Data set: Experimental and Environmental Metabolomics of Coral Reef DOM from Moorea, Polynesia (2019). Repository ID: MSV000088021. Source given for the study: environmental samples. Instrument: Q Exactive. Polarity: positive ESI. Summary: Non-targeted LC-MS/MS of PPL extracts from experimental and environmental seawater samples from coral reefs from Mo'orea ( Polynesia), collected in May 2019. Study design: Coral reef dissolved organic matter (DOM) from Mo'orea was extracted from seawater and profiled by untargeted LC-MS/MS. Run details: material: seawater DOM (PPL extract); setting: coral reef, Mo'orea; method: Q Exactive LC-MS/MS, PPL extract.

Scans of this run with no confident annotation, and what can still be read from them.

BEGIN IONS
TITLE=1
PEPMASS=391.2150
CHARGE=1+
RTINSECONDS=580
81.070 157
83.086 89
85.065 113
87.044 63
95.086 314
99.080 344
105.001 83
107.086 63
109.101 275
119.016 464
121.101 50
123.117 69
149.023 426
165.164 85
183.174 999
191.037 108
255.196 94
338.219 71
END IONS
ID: Tentative formulas, best first: C19H35O6S+, score 0.53. Top candidate: [M+H]+ of C19H34O6S. Under C19H35O6S+: assigned ions: 255.196 C15H27O3+, 191.037 C7H11O4S+, 183.174 C12H23O+, 165.164 C12H21+, 149.023 C8H5O3+, 123.117 C9H15+, 121.101 C9H13+, 119.016 C4H7O2S+, 109.101 C8H13+, 107.086 C8H11+, 105.001 C3H5O2S+, 99.080 C6H11O+, 95.086 C7H11+, 87.044 C4H7O2+, 85.065 C5H9O+, 83.086 C6H11+, 81.070 C6H9+.

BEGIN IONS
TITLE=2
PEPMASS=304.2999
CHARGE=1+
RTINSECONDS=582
85.101 20
91.054 543 C7H7+
95.086 28 C7H11+
97.065 20
105.070 20
107.086 23 C8H11+
113.060 23
119.086 22
121.101 20
127.112 51
136.112 450 C9H14N+
156.175 34 C10H22N+
212.237 134 C14H30N+ loss of C7H8
268.300 39
286.185 44
287.140 44
287.167 24
304.300 999 C21H38N+ precursor
END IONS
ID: Ion C21H38N+, likely [M]+ of C21H38N; structure open.
Chance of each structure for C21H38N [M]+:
  Benzododecinium, CCCCCCCCCCCC[N+](C)(C)Cc1ccccc1 (0.30)
  benzyl-dodecan-2-yl-dimethylazanium, CCCCCCCCCCC(C)[N+](C)(C)Cc1ccccc1 (0.05)
  none of these (0.65)

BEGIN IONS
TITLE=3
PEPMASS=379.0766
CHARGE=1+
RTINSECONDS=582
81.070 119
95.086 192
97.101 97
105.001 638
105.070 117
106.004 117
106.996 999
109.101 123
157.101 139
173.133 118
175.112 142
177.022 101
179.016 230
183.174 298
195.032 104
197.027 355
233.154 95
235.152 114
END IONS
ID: By mass alone: 173.133 C13H17+, 157.101 C12H13+, 109.101 C8H13+, 105.070 C8H9+, 97.101 C7H13+, 95.086 C7H11+, 81.070 C6H9+.

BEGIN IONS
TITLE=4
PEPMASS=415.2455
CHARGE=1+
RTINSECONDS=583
95.049 60 C6H7O+
95.086 38
103.075 999 C5H11O2+
109.101 43 C8H13+
119.086 109 C9H11+
139.075 41 C8H11O2+
167.107 38
201.052 63 C5H14O6P+
303.121 68 C10H24O8P+
312.290 70
END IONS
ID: [M+H]+ of C18H39O8P; probably bis(2-butoxyethyl) 2-(3-hydroxybutoxy)ethyl phosphate, CCCCOCCOP(=O)(OCCOCCCC)OCCOCCC(C)O or a near isomer. Class: Organic phosphoric acids and derivatives. A better scan would help confirm this.

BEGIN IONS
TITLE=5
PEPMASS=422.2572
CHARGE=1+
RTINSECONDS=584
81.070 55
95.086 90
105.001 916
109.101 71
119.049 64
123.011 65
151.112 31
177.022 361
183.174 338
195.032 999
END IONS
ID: Tentative formulas, best first: C20H40NO6S+, score 0.86. Under C20H40NO6S+: main product ions: 195.032 C6H11O5S+, 183.174 C12H23O+, 177.022 C6H9O4S+, 123.011 C3H7O3S+, 119.049 C8H7O+, 109.101 C8H13+, 105.001 C3H5O2S+, 95.086 C7H11+, 81.070 C6H9+.

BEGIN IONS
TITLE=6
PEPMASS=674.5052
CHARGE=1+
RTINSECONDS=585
87.044 31
97.065 57 C6H9O+
99.081 78 C6H11O+
101.096 82 C6H13O+
115.075 330 C6H11O2+
117.091 999 C6H13O2+
157.122 35
159.138 31
175.133 448 C9H19O3+
233.175 198 C12H25O4+
291.217 53 C15H31O5+
END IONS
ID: Likely PPG (11), CC(O)COC(C)COC(C)COC(C)COC(C)COC(C)COC(C)COC(C)COC(C)COC(C)COC(C)CO (C33H68O12, [M+NH4]+). Class: Organooxygen compounds.
Chance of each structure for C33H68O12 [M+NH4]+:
  PPG (11), CC(O)COC(C)COC(C)COC(C)COC(C)COC(C)COC(C)COC(C)COC(C)COC(C)COC(C)CO (0.71)
  none of these (0.29)

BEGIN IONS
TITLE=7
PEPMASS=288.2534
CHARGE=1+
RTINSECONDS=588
81.070 50 C6H9+
83.086 40 C6H11+
88.076 506 C4H10NO+
95.086 98 C7H11+
106.086 999 C4H12NO2+
107.086 47 C8H11+
109.101 120 C8H13+
114.091 230 C6H12NO+
121.101 41 C9H13+
126.091 114 C7H12NO+
130.159 51 C8H20N+
135.117 44 C10H15+
158.957 47
175.075 129
221.154 68
227.201 230 C14H27O2+ loss of C2H7NO
239.165 64
270.188 48
END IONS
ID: [M+H]+ of C16H33NO3; a weak lead is Lauryl diethanolamide, CCCCCCCCCCCC(=O)N(CCO)CCO or something close to it.
Chance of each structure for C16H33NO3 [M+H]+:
  Lauryl diethanolamide, CCCCCCCCCCCC(=O)N(CCO)CCO (0.62)
  none of these (0.38)

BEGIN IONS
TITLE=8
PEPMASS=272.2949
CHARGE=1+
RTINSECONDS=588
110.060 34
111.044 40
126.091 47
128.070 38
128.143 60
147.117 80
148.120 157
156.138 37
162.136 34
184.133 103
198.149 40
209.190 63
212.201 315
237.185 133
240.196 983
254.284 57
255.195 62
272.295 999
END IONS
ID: The ion is C17H38NO+. A better scan would help confirm this. Some main peaks are unassigned, so the spectrum may be mixed.

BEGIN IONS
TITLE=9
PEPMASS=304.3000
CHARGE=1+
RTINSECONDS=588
91.054 451 C7H7+
212.237 269 C14H30N+ loss of C7H8
304.300 999 C21H38N+ precursor
END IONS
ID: [M]+ of C21H38N: Benzododecinium, CCCCCCCCCCCC[N+](C)(C)Cc1ccccc1, or an isomer much like it. Class: Benzene and substituted derivatives.
Chance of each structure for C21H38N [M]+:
  Benzododecinium, CCCCCCCCCCCC[N+](C)(C)Cc1ccccc1 (0.97)
  none of these (0.03)

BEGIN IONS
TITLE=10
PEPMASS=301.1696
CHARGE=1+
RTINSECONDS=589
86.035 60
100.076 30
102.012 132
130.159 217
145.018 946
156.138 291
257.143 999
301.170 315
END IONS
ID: By mass alone: 156.138 C9H18NO+, 130.159 C8H20N+. Tentative formulas, best first: C13H25N4O2S+, score 0.43.

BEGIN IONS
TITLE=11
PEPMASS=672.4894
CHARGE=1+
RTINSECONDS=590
87.044 36
97.065 238 C6H9O+
99.080 53 C6H11O+
101.096 34
115.075 999 C6H11O2+
117.091 556 C6H13O2+
173.117 36
175.133 216 C9H19O3+
233.175 73 C12H25O4+
END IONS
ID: Ion C33H70NO12+, likely [M+NH4]+ of C33H66O12; structure open.
Chance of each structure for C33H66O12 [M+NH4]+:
  CC(O)COC(C)COC(C)COC(C)COC(C)COC(C)COC(C)COC(C)COC(C)COC(C)COCC1CO1 (in silico) (0.13)
  none of these (0.87)

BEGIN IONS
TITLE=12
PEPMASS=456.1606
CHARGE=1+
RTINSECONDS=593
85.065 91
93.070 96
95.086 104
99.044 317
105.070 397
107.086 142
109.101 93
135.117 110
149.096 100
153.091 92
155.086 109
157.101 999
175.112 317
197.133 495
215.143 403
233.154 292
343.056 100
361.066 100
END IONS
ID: By mass alone: 157.101 C12H13+, 155.086 C12H11+, 149.096 C10H13O+, 135.117 C10H15+, 109.101 C8H13+, 107.086 C8H11+, 105.070 C8H9+, 99.044 C5H7O2+, 95.086 C7H11+, 93.070 C7H9+, 85.065 C5H9O+. Tentative formulas, best first: C28H23FNO4+, score 0.16; C19H26N3O10+, score 0.14.

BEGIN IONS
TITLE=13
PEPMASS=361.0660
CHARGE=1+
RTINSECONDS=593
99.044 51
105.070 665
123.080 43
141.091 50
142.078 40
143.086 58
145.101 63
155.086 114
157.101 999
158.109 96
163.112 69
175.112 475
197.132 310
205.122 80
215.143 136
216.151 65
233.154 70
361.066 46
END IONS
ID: By mass alone: 157.101 C12H13+, 155.086 C12H11+, 145.101 C11H13+, 143.086 C11H11+, 141.091 C8H13O2+, 105.070 C8H9+, 99.044 C5H7O2+. Tentative formulas, best first: C16H18BrN4O+, score 0.40; C19H18ClO3S+, score 0.08.

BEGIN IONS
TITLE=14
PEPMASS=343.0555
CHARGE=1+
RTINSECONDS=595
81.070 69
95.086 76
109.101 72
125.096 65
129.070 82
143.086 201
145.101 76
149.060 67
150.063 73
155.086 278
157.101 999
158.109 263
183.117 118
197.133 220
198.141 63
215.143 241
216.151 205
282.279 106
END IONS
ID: By mass alone: 129.070 C10H9+, 125.096 C8H13O+, 109.101 C8H13+, 95.086 C7H11+, 81.070 C6H9+. Tentative formulas, best first: C19H16ClO2S+, score 0.44.

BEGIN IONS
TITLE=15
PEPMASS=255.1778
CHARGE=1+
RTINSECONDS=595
83.086 174 C6H11+
87.026 273 C4H7S+
91.021 208 C3H7OS+
93.070 158 C7H9+
95.086 900 C7H11+
105.037 999 C4H9OS+
107.086 364 C8H11+
109.101 670 C8H13+
121.101 414 C9H13+
123.117 231 C9H15+
135.117 584 C10H15+
137.132 165 C10H17+
147.117 149 C11H15+
149.133 514 C11H17+
151.148 793 C11H19+
163.148 139 C12H19+ loss of C3H8OS
205.195 561 C15H25+ loss of H2OS
255.178 732 C15H27OS+ precursor
END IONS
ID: Tentative composition C15H27OS+.

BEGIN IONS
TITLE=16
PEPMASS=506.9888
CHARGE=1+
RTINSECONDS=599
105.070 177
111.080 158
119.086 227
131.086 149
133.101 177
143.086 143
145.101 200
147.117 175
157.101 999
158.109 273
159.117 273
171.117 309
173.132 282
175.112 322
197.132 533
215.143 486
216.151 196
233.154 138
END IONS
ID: By mass alone: 173.132 C13H17+, 171.117 C13H15+, 159.117 C12H15+, 157.101 C12H13+, 147.117 C11H15+, 145.101 C11H13+, 143.086 C11H11+, 133.101 C10H13+, 131.086 C10H11+, 119.086 C9H11+, 111.080 C7H11O+, 105.070 C8H9+.

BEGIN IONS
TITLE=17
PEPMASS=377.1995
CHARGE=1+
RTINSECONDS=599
81.070 301 C6H9+
83.049 103 C5H7O+
83.086 245 C6H11+
93.070 94 C7H9+
95.086 512 C7H11+
105.001 999 C3H5O2S+
107.086 126 C8H11+
109.065 106 C7H9O+
109.101 444 C8H13+
121.101 95 C9H13+
123.117 119 C9H15+
133.101 93 C10H13+
165.164 142 C12H21+
177.022 284 C6H9O4S+
183.174 611 C12H23O+
189.128 94 C13H17O+
195.032 135 C6H11O5S+
255.196 158 C15H27O3+
END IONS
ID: Tentative composition C18H33O6S+. A better scan would help confirm this.

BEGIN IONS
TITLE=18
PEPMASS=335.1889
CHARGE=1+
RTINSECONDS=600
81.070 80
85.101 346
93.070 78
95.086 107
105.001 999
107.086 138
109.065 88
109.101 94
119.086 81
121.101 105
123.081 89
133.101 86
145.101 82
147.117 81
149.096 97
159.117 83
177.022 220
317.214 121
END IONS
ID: By mass alone: 159.117 C12H15+, 149.096 C10H13O+, 147.117 C11H15+, 145.101 C11H13+, 133.101 C10H13+, 123.081 C8H11O+, 121.101 C9H13+, 119.086 C9H11+, 109.101 C8H13+, 109.065 C7H9O+, 107.086 C8H11+, 95.086 C7H11+, 93.070 C7H9+, 85.101 C6H13+, 81.070 C6H9+. Tentative formulas, best first: C16H31O5S+, score 0.19.

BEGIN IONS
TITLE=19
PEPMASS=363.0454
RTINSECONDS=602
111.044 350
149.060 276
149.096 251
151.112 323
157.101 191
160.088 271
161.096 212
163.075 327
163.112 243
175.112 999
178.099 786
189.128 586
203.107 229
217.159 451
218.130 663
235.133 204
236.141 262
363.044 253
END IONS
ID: By mass alone: 157.101 C12H13+, 151.112 C10H15O+, 149.096 C10H13O+, 111.044 C6H7O2+.

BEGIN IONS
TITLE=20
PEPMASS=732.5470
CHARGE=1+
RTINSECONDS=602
87.044 42 C4H7O2+
97.065 74 C6H9O+
99.081 102 C6H11O+
101.096 81 C6H13O+
115.075 370 C6H11O2+
117.091 999 C6H13O2+
157.123 35
159.138 36
175.133 464 C9H19O3+
233.175 231 C12H25O4+
291.217 52 C15H31O5+
END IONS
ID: [M+NH4]+ of C36H74O13; best candidate, uncertain: PPG (12), CC(O)COC(C)COC(C)COC(C)COC(C)COC(C)COC(C)COC(C)COC(C)COC(C)COC(C)COC(C)CO.
Chance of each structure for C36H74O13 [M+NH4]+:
  PPG (12), CC(O)COC(C)COC(C)COC(C)COC(C)COC(C)COC(C)COC(C)COC(C)COC(C)COC(C)COC(C)CO (0.68)
  OCCCOCCCOCCCOCCCOCCCOCCCOCCCOCCCOCCCOCCCOCCCOCCCO (0.05)
  none of these (0.27)

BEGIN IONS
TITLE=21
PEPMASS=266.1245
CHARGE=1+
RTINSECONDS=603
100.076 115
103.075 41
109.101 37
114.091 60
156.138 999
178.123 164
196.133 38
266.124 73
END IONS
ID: By mass alone: 114.091 C6H12NO+, 100.076 C5H10NO+.

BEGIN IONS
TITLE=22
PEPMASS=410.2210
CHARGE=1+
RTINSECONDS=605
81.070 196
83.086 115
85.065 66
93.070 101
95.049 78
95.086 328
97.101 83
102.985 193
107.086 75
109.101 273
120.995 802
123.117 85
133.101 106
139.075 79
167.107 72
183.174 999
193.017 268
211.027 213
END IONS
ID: Tentative formulas, best first: C18H36NO7S+, score 0.80. Under C18H36NO7S+: main product ions: 211.027 C6H11O6S+, 193.017 C6H9O5S+, 183.174 C12H23O+, 167.107 C10H15O2+, 139.075 C8H11O2+, 133.101 C10H13+, 123.117 C9H15+, 120.995 C3H5O3S+, 109.101 C8H13+, 107.086 C8H11+, 102.985 C3H3O2S+, 97.101 C7H13+, 95.086 C7H11+, 95.049 C6H7O+, 93.070 C7H9+, 85.065 C5H9O+, 83.086 C6H11+, 81.070 C6H9+.

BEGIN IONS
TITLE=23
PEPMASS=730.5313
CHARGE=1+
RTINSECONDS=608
87.044 44 C4H7O2+
97.065 253 C6H9O+
99.080 39
115.075 999 C6H11O2+
117.091 251 C6H13O2+
173.117 39
175.133 101 C9H19O3+
233.175 39
END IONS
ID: Ion C36H76NO13+, likely [M+NH4]+ of C36H72O13; structure open.
Chance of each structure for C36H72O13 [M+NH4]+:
  CC(O)COC(C)COC(C)COC(C)COC(C)COC(C)COC(C)COC(C)COC(C)COC(C)COC(C)COCC1CO1 (in silico) (0.11)
  none of these (0.89)

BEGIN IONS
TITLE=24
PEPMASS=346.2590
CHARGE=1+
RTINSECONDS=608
81.070 51 C6H9+
83.086 34
85.065 92 C5H9O+
93.070 45 C7H9+
95.086 52 C7H11+
97.101 84 C7H13+
107.086 191 C8H11+
109.101 51 C8H13+
121.101 45 C9H13+
125.096 293 C8H13O+
143.107 999 C8H15O2+
147.117 41 C11H15+
153.091 68 C9H13O2+
155.107 32
157.122 41 C9H17O2+
173.117 32
273.221 32
329.215 56
END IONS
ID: Ion C18H36NO5+, likely [M+NH4]+ of C18H32O5; structure open.

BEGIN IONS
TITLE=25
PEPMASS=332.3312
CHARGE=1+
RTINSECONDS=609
91.054 434 C7H7+
240.269 266 C16H34N+ loss of C7H8
332.331 999 C23H42N+ precursor
END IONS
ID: [M]+ of C23H42N: Benzyl-dimethyl-tetradecylammonium, CCCCCCCCCCCCCC[N+](C)(C)Cc1ccccc1, or an isomer much like it. Class: Benzene and substituted derivatives.
Chance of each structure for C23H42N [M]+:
  Benzyl-dimethyl-tetradecylammonium, CCCCCCCCCCCCCC[N+](C)(C)Cc1ccccc1 (0.97)
  none of these (0.03)
